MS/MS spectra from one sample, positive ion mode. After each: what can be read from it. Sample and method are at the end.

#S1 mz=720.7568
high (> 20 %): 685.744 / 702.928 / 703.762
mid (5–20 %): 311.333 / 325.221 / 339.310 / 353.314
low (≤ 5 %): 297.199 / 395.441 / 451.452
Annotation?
Tentative composition C48H98NO2+. A better scan would help confirm this. Eluted at 4230 s.

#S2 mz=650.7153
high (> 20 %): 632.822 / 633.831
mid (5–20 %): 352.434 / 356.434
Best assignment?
Likely inorganic or metal-containing ion. (p = 0.65). Eluted at 4446 s.

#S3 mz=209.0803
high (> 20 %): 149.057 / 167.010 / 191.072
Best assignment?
C11H13O4+; most likely C11H12O4 as [M+H]+. No structure assigned. Some main peaks are unassigned, so the spectrum may be mixed. Eluted at 5113 s.

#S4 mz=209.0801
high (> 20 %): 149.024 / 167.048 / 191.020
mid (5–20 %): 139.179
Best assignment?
Tentative composition C11H13O4+. A better scan would help confirm this. Some main peaks are unassigned, so the spectrum may be mixed. Eluted at 4920 s.

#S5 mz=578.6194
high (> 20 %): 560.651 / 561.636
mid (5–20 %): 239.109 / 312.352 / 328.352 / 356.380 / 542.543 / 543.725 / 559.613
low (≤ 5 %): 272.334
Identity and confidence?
Likely inorganic or metal-containing ion. (p = 0.65). Eluted at 4128 s.

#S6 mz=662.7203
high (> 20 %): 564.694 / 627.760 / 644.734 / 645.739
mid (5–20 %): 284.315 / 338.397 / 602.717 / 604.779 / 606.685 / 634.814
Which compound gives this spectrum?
Likely inorganic or metal-containing ion. (p = 0.65). Eluted at 4237 s.

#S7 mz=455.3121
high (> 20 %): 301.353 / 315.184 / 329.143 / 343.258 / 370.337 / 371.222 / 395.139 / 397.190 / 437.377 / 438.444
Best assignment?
Tentative composition C27H44NaO4+. Another ion of the same compound would help confirm this. Eluted at 5142 s.

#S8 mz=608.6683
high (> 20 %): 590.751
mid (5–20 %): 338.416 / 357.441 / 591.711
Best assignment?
Tentative composition C41H86NO+. Eluted at 4145 s.

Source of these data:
Source: Homo sapiens
MS platform: LTQ Orbitrap Velos
Preparation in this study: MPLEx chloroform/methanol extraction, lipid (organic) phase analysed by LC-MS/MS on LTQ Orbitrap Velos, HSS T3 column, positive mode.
Sample metadata: extract: MPLEx chloroform phase (lipids); time: 0 h; treatment: mock infection; method: lipidomics, positive mode, HSS T3 column, LTQ Orbitrap Velos; material: primary human microvascular endothelial cells
Data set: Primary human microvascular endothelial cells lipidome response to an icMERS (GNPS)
